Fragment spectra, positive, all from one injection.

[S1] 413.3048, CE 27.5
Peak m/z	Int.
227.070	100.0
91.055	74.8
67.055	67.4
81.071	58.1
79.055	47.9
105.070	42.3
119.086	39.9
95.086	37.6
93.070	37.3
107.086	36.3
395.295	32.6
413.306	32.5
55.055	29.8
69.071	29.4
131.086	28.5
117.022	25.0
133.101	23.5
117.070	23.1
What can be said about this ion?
Composition C27H41O3+; not identified further.
Possible structures for C27H40O3 [M+H]+ (probability): Calcipotriol, C=C1C(=CC=C2CCCC3(C)C2CCC3C(C)C=CC(O)C2CC2)CC(O)CC1O: 0.26 | something else: 0.74
Assigned peaks: m/z 55.055 C4H7+ | m/z 67.055 C5H7+ | m/z 69.071 C5H9+ | m/z 79.055 C6H7+ | m/z 81.071 C6H9+ | m/z 91.055 C7H7+ | m/z 93.070 C7H9+ | m/z 95.086 C7H11+ | m/z 105.070 C8H9+ | m/z 107.086 C8H11+ | m/z 117.070 C9H9+ | m/z 119.086 C9H11+ | m/z 131.086 C10H11+ | m/z 133.101 C10H13+ | m/z 395.295 C27H39O2+ loss of H2O | m/z 413.306 precursor

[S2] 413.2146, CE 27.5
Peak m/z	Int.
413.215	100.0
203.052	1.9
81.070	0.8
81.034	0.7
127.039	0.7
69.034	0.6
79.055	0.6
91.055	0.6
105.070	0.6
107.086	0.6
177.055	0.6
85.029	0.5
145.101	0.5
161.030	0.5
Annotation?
Ion C19H34NaO8+, likely [M+Na]+ of C19H34O8; structure open.
Assigned peaks: m/z 69.034 C4H5O+ | m/z 79.055 C6H7+ | m/z 81.034 C5H5O+ | m/z 81.070 C6H9+ | m/z 85.029 C4H5O2+ | m/z 91.055 C7H7+ | m/z 105.070 C8H9+ | m/z 107.086 C8H11+ | m/z 127.039 C6H7O3+ | m/z 145.101 C11H13+ | m/z 177.055 C10H9O3+ | m/z 413.215 precursor

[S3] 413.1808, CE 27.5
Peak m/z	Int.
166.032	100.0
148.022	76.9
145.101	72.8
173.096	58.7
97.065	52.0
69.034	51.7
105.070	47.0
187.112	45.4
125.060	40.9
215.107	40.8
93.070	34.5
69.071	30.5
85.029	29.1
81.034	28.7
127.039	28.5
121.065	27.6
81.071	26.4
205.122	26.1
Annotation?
Best ion formula, uncertain: C20H29O9+. The call may need more than this one scan.
Assigned peaks: m/z 69.034 C4H5O+ | m/z 69.071 C5H9+ | m/z 81.034 C5H5O+ | m/z 81.071 C6H9+ | m/z 85.029 C4H5O2+ | m/z 93.070 C7H9+ | m/z 97.065 C6H9O+ | m/z 105.070 C8H9+ | m/z 121.065 C8H9O+ | m/z 125.060 C7H9O2+ | m/z 127.039 C6H7O3+ | m/z 145.101 C11H13+ | m/z 173.096 C12H13O+ | m/z 187.112 C13H15O+ | m/z 205.122 C13H17O2+ | m/z 215.107 C14H15O2+

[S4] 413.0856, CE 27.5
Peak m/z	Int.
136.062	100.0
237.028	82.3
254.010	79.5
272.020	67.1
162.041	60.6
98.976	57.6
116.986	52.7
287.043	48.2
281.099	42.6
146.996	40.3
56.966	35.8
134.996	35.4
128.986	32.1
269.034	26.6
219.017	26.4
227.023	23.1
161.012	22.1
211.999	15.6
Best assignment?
Low-mass fragments fit 162.041 C6H4N5O+, 136.062 C5H6N5+.

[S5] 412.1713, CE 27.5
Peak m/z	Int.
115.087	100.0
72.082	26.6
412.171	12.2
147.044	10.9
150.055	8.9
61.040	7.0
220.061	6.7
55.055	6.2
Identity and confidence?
Low-mass fragments fit 115.087 C5H11N2O+. Tentative formulas, best first: C18H26N3O8+ (score 0.34, explains 67%).

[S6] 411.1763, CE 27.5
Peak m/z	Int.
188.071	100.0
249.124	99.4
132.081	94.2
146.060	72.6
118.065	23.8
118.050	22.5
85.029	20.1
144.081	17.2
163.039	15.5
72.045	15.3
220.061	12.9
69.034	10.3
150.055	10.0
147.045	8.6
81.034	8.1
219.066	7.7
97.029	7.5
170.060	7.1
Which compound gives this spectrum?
Losses from the precursor: C6H10O5 to 249.124. Tentative formulas, best first: C19H27N2O8+ (score 0.62, explains 84%). The first would be C19H26N2O8 as [M+H]+. Assuming C19H27N2O8+: fragments: 249.124 C13H17N2O3+, 220.061 C11H10NO4+, 219.066 C12H11O4+, 188.071 C11H10NO2+, 170.060 C11H8NO+, 163.039 C9H7O3+, 150.055 C8H8NO2+, 147.045 C9H7O2+, 146.060 C9H8NO+, 144.081 C10H10N+, 132.081 C9H10N+, 118.065 C8H8N+, 118.050 C4H8NO3+, 97.029 C5H5O2+, 85.029 C4H5O2+, 81.034 C5H5O+, 72.045 C3H6NO+, 69.034 C4H5O+.

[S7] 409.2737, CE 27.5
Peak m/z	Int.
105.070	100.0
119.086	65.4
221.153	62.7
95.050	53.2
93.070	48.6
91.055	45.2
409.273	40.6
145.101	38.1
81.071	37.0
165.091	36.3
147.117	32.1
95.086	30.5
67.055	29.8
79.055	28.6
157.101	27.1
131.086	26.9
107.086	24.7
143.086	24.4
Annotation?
Ion C27H37O3+, likely [M+H]+ of C27H36O3; structure open.
Possible structures for C27H36O3 [M+H]+ (probability): Apo-10'-violaxanthal, CC(C=CC=O)=CC=CC=C(C)C=CC=C(C)C=CC12OC1(C)CC(O)CC2(C)C: 0.23 | CC(C=CC=O)=CC=CC=C(C)C=CC=C(C)C1C=C2C(C)(C)CC(O)CC2(C)O1 (in silico): 0.05 | CC(=O)CCCC(C)(C)C(=O)C=CC(C)=CC=CC(C)=CC=CC=C(C)C=CC=O: 0.03 | something else: 0.69
Assigned peaks: m/z 67.055 C5H7+ | m/z 79.055 C6H7+ | m/z 81.071 C6H9+ | m/z 91.055 C7H7+ | m/z 93.070 C7H9+ | m/z 95.050 C6H7O+ | m/z 95.086 C7H11+ | m/z 105.070 C8H9+ | m/z 107.086 C8H11+ | m/z 119.086 C9H11+ | m/z 131.086 C10H11+ | m/z 143.086 C11H11+ | m/z 145.101 C11H13+ | m/z 147.117 C11H15+ | m/z 157.101 C12H13+ | m/z 165.091 C10H13O2+ | m/z 221.153 C14H21O2+ | m/z 409.273 precursor

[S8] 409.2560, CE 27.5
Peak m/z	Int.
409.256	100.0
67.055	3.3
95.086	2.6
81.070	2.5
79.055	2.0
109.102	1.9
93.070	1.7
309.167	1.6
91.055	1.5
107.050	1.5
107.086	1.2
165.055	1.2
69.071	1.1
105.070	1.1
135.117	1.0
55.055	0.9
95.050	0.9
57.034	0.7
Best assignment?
Ion C21H38NaO6+, likely [M+Na]+ of C21H38O6; structure open.
Assigned peaks: m/z 55.055 C4H7+ | m/z 57.034 C3H5O+ | m/z 67.055 C5H7+ | m/z 69.071 C5H9+ | m/z 79.055 C6H7+ | m/z 81.070 C6H9+ | m/z 91.055 C7H7+ | m/z 93.070 C7H9+ | m/z 95.050 C6H7O+ | m/z 95.086 C7H11+ | m/z 105.070 C8H9+ | m/z 107.050 C7H7O+ | m/z 107.086 C8H11+ | m/z 109.102 C8H13+ | m/z 135.117 C10H15+ | m/z 165.055 C9H9O3+ | m/z 309.167 C15H26NaO5+ | m/z 409.256 precursor

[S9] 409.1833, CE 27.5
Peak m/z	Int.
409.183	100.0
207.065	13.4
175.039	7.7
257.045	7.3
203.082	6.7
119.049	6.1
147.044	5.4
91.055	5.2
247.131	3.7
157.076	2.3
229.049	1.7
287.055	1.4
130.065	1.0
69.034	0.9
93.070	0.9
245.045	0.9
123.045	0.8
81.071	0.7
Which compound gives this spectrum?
Best ion formula, uncertain: C19H30NaO8+. The call may need more than this one scan.
Assigned peaks: m/z 69.034 C4H5O+ | m/z 81.071 C6H9+ | m/z 91.055 C7H7+ | m/z 93.070 C7H9+ | m/z 119.049 C8H7O+ | m/z 123.045 C7H7O2+ | m/z 147.044 C9H7O2+ | m/z 175.039 C10H7O3+ | m/z 207.065 C11H11O4+ | m/z 247.131 C13H20NaO3+ | m/z 409.183 precursor

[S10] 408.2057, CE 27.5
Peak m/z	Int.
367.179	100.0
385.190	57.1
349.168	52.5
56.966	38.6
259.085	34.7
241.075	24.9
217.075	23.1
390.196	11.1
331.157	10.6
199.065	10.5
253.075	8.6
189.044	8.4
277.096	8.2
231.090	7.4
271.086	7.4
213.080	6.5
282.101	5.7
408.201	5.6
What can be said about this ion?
Likely metal adduct ion.

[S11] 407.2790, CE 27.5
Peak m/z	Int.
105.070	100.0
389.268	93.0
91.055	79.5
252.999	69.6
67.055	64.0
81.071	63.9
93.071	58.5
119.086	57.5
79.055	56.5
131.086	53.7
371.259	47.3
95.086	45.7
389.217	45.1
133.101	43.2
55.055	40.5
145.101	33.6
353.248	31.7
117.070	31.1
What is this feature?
Ion C24H39O5+, likely [M+H]+ of C24H38O5; structure open.
Assigned peaks: m/z 55.055 C4H7+ | m/z 67.055 C5H7+ | m/z 79.055 C6H7+ | m/z 81.071 C6H9+ | m/z 91.055 C7H7+ | m/z 93.071 C7H9+ | m/z 95.086 C7H11+ | m/z 105.070 C8H9+ | m/z 117.070 C9H9+ | m/z 119.086 C9H11+ | m/z 131.086 C10H11+ | m/z 133.101 C10H13+ | m/z 145.101 C11H13+ | m/z 353.248 C24H33O2+ loss of 3 H2O | m/z 371.259 C24H35O3+ loss of 2 H2O

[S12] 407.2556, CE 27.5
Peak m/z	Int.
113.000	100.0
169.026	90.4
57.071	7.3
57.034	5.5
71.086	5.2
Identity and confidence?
Ion C20H40O6P+, likely [M+H]+ of C20H39O6P; structure open. Class: Glycerophospholipids.
Possible structures (probability): CCCCCCCCCCCCCCCC(=O)OCC1COP(=O)(OC)O1 as [M+H]+ (in silico): 0.16 | CCCCCCCCCCCCCCCC(=O)OCC(O)COP(=O)(O)OC as [M+H-H2O]+: 0.09 | something else: 0.75
Assigned peaks: m/z 57.034 C3H5O+ | m/z 57.071 C4H9+ | m/z 71.086 C5H11+ | m/z 113.000 CH6O4P+ | m/z 169.026 C4H10O5P+

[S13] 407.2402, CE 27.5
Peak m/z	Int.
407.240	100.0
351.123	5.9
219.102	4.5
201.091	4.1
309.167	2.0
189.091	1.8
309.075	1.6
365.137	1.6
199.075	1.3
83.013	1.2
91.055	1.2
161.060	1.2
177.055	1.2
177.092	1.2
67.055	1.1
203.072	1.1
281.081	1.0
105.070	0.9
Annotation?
Low-mass fragments fit 105.070 C8H9+, 91.055 C7H7+.

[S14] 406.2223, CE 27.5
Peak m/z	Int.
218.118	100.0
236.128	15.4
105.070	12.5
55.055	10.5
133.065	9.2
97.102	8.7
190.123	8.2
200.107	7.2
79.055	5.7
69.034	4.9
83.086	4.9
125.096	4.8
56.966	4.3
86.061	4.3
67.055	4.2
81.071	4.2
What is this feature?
Best ion formula, uncertain: C22H32NO6+.
Assigned peaks: m/z 55.055 C4H7+ | m/z 67.055 C5H7+ | m/z 69.034 C4H5O+ | m/z 79.055 C6H7+ | m/z 81.071 C6H9+ | m/z 83.086 C6H11+ | m/z 86.061 C4H8NO+ | m/z 97.102 C7H13+ | m/z 105.070 C8H9+ | m/z 125.096 C8H13O+ | m/z 133.065 C9H9O+ | m/z 190.123 C12H16NO+ | m/z 200.107 C13H14NO+ | m/z 218.118 C13H16NO2+ | m/z 236.128 C13H18NO3+

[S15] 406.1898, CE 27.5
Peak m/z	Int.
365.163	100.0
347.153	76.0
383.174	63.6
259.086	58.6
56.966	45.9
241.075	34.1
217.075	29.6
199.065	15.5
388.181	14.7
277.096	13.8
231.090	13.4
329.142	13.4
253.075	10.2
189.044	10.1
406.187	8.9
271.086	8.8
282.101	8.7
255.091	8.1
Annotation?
Likely metal adduct ion.

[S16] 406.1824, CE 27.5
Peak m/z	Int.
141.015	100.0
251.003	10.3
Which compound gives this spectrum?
Best ion formula, uncertain: C22H26F2NO4+.

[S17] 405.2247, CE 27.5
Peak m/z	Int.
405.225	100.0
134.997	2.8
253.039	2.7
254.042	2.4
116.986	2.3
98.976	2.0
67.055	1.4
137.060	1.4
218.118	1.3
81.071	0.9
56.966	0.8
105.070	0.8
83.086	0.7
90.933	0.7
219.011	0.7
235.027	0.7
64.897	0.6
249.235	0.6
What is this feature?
Low-mass fragments fit 105.070 C8H9+, 83.086 C6H11+, 67.055 C5H7+.

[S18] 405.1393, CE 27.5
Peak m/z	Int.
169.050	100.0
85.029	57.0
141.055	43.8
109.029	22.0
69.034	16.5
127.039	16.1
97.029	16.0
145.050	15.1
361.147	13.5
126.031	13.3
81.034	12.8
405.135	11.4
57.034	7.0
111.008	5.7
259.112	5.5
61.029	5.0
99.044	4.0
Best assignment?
Ion C17H25O11+, likely [M+H]+ of C17H24O11; structure open.
Assigned peaks: m/z 57.034 C3H5O+ | m/z 61.029 C2H5O2+ | m/z 69.034 C4H5O+ | m/z 81.034 C5H5O+ | m/z 85.029 C4H5O2+ | m/z 97.029 C5H5O2+ | m/z 99.044 C5H7O2+ | m/z 109.029 C6H5O2+ | m/z 111.008 C5H3O3+ | m/z 126.031 C6H6O3+• | m/z 127.039 C6H7O3+ | m/z 141.055 C7H9O3+ | m/z 145.050 C6H9O4+ | m/z 169.050 C8H9O4+ | m/z 405.135 precursor

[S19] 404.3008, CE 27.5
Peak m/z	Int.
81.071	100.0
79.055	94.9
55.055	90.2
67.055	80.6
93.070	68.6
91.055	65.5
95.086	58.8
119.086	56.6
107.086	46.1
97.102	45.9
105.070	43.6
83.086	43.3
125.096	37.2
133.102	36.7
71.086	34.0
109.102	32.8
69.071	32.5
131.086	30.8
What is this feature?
Ion C21H42NO6+, likely [M+NH4]+ of C21H38O6; structure open.
Assigned peaks: m/z 55.055 C4H7+ | m/z 67.055 C5H7+ | m/z 69.071 C5H9+ | m/z 71.086 C5H11+ | m/z 79.055 C6H7+ | m/z 81.071 C6H9+ | m/z 83.086 C6H11+ | m/z 91.055 C7H7+ | m/z 93.070 C7H9+ | m/z 95.086 C7H11+ | m/z 97.102 C7H13+ | m/z 105.070 C8H9+ | m/z 107.086 C8H11+ | m/z 109.102 C8H13+ | m/z 119.086 C9H11+ | m/z 125.096 C8H13O+ | m/z 131.086 C10H11+ | m/z 133.102 C10H13+

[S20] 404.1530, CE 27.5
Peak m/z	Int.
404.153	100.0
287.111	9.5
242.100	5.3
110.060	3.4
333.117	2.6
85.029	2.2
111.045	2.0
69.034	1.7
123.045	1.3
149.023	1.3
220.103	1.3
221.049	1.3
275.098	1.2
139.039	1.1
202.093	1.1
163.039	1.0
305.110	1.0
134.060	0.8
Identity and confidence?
Losses from the precursor: C6H10O5 to 242.100. Low-mass fragments fit 149.023 C8H5O3+, 139.039 C7H7O3+, 134.060 C8H8NO+, 123.045 C7H7O2+, 111.045 C6H7O2+, 110.060 C6H8NO+. Tentative formulas, best first: C15H27NNaO10+ (score 0.18, explains 66%).

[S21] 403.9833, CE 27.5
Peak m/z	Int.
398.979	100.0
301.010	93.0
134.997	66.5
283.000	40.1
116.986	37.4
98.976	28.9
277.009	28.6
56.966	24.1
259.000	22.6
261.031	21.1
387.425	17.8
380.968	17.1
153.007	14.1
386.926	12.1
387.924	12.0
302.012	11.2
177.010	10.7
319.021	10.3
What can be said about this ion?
Likely metal adduct ion.

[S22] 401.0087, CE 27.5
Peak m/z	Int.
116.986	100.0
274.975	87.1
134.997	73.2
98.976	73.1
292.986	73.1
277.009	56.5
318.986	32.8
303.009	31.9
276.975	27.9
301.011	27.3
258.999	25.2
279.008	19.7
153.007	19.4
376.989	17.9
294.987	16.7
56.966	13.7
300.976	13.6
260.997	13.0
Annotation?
Reads as calcium adduct ion (CaC13H15NO9S+).

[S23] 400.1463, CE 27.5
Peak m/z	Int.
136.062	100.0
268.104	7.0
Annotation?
Tentatively Nc1ncnc2c1ncn2C1OC(COC2OC(CO)C(O)C2O)C(O)C1O or a related isomer (C15H21N5O8, [M+H]+). Class: Purine nucleosides.
Possible structures for C15H21N5O8 [M+H]+ (probability): Nc1ncnc2c1ncn2C1OC(COC2OC(CO)C(O)C2O)C(O)C1O: 0.34 | Nc1ncnc2c1ncn2C1OC(CO)C(OC2OC(CO)C(O)C2O)C1O: 0.18 | Nc1ncnc2c1ncn2C1OC(CO)C(O)C1OC1OC(CO)C(O)C1O: 0.11 | Nc1ncnc2c1ncn2C1OC(COC2OCC(O)C(O)C2O)C(O)C1O: 0.04 | OCC1OC(Nc2ncnc3c2ncn3C2OC(CO)C(O)C2O)C(O)C1O: 0.04 | something else: 0.29
Assigned peaks: m/z 136.062 C5H6N5+ | m/z 268.104 C10H14N5O4+

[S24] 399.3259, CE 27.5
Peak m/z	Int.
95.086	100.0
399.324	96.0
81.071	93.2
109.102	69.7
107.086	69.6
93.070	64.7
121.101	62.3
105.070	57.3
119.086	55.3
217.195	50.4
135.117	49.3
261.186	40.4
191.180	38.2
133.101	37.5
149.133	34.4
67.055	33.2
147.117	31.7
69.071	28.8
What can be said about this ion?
Tentative formulas, best first: C27H43O2+ (score 0.82, explains 77%). Assuming C27H43O2+: peaks explained: 261.186 C17H25O2+, 217.195 C16H25+, 191.180 C14H23+, 149.133 C11H17+, 147.117 C11H15+, 135.117 C10H15+, 133.101 C10H13+, 121.101 C9H13+, 119.086 C9H11+, 109.102 C8H13+, 107.086 C8H11+, 105.070 C8H9+, 95.086 C7H11+, 93.070 C7H9+, 81.071 C6H9+, 69.071 C5H9+, 67.055 C5H7+.

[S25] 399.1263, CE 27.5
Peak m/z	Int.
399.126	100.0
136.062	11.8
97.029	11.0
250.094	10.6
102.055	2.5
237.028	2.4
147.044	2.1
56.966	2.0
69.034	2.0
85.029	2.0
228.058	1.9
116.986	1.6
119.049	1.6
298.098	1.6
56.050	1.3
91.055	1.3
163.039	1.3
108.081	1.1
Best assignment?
Low-mass fragments fit 136.062 C5H6N5+, 108.081 C7H10N+, 102.055 C4H8NO2+, 97.029 C5H5O2+, 91.055 C7H7+, 85.029 C4H5O2+. Tentative formulas, best first: C14H19N6O8+ (score 0.28, explains 76%).

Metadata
Study organism: Artocarpus heterophyllus
Mass spectrometer: Q Exactive
Study: Reference metabolome of Artocarpus heterophyllus, several tissues, redundant spectra removed
